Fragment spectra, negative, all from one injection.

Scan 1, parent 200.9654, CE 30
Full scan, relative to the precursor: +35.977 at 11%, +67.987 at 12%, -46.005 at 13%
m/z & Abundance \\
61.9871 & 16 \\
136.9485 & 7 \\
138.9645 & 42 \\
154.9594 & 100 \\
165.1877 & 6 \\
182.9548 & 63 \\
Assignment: Reads as inorganic or metal-containing ion. (p = 0.80). tR 946 s.

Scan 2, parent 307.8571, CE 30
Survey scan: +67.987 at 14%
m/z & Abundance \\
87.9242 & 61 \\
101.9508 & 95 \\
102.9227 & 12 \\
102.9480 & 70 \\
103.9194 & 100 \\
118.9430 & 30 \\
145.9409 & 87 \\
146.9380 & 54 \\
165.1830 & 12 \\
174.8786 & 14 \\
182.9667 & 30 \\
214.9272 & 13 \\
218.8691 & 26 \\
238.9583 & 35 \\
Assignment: Reads as inorganic or metal-containing ion. (p = 0.80). tR 948 s.

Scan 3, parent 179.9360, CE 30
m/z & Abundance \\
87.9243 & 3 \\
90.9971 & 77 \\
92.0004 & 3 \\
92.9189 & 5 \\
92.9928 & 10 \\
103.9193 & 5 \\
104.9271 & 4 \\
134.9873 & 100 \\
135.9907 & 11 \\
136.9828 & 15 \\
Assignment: Reads as inorganic or metal-containing ion. (p = 0.80) The spectrum may be mixed. tR 949 s.

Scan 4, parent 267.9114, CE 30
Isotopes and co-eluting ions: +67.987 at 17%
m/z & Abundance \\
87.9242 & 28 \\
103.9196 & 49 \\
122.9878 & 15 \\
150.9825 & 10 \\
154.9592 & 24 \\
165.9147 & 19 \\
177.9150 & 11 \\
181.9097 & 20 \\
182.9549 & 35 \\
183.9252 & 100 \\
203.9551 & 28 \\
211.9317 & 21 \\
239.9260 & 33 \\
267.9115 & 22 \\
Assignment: Reads as inorganic or metal-containing ion. (p = 0.80). tR 949 s.

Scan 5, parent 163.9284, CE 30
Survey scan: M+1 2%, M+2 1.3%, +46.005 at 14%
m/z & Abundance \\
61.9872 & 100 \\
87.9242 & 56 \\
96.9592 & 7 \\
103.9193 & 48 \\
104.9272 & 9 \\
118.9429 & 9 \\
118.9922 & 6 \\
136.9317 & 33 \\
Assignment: Reads as inorganic or metal-containing ion. (p = 0.80). tR 951 s.

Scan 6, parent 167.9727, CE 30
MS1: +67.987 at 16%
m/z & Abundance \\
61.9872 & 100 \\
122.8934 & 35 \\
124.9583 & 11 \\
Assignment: Reads as inorganic or metal-containing ion. (p = 0.80). tR 952 s.

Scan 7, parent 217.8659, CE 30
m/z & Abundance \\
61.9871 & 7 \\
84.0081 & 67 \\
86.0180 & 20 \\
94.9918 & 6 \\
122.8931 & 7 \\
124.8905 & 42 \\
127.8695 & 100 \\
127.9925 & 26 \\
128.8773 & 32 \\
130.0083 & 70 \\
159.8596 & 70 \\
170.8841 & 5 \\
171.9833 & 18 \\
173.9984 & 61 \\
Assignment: Reads as inorganic or metal-containing ion. This scan alone may not settle the call. (p = 0.78) The spectrum may be mixed. tR 953 s.

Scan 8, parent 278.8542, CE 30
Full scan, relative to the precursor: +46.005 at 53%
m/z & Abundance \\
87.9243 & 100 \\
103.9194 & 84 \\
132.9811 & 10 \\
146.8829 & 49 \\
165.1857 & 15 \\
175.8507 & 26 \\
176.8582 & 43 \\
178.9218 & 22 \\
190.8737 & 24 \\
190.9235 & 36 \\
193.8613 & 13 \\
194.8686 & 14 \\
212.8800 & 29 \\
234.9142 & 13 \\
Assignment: Reads as inorganic or metal-containing ion. (p = 0.80). tR 954 s.

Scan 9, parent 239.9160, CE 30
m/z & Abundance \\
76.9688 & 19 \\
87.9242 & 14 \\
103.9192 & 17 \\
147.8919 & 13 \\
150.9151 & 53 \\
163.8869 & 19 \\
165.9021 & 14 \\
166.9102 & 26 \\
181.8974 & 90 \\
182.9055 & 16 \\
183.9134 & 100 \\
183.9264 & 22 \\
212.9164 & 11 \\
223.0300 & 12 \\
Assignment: Reads as inorganic or metal-containing ion. (p = 0.80) The spectrum may be mixed. tR 954 s.

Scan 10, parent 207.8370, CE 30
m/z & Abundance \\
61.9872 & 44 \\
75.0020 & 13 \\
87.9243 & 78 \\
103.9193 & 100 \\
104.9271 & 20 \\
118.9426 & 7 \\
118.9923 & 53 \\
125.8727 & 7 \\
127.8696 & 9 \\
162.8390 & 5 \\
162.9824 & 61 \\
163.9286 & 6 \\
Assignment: Reads as inorganic or metal-containing ion. (p = 0.80) The spectrum may be mixed. tR 954 s.

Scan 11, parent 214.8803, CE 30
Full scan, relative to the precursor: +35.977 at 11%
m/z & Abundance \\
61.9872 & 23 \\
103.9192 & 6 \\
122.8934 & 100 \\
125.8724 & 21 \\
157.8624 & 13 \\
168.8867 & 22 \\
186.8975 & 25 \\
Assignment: Reads as inorganic or metal-containing ion. (p = 0.80). tR 955 s.

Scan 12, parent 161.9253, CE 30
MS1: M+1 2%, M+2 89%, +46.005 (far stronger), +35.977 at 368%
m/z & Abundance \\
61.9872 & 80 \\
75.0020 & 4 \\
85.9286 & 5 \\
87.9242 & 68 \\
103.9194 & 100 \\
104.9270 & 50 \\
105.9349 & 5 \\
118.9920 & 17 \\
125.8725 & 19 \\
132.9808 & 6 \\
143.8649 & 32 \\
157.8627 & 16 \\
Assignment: Reads as inorganic or metal-containing ion. (p = 0.80). tR 955 s.

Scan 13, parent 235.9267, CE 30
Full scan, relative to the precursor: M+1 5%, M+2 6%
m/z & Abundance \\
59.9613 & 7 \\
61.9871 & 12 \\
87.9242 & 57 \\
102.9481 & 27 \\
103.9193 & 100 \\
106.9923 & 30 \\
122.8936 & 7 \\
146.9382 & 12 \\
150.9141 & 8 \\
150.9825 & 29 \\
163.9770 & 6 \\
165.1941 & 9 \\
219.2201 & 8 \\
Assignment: Reads as inorganic or metal-containing ion. (p = 0.80). tR 955 s.

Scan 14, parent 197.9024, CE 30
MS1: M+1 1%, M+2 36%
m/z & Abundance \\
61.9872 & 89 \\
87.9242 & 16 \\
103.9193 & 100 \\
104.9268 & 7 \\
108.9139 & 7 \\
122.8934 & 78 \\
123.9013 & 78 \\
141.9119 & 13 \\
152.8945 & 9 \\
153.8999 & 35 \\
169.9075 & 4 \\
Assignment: Reads as inorganic or metal-containing ion. (p = 0.80). tR 956 s.

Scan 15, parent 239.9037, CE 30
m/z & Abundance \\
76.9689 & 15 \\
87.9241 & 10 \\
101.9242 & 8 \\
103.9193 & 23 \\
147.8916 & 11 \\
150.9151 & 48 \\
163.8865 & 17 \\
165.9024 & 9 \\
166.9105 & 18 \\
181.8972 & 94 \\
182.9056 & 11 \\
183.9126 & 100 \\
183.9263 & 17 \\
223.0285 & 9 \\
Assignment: Reads as inorganic or metal-containing ion. (p = 0.80). tR 956 s.

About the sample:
Mass spectrometer: Thermo Q Exactive Orbitrap
Run type: pooled QC
Method: negative mode, reversed phase
This injection: material: Cultured cells; chromatography: Reversed phase; Acquity UPLC HSS T3 (150 x 2.1mm,1.8um)
Project: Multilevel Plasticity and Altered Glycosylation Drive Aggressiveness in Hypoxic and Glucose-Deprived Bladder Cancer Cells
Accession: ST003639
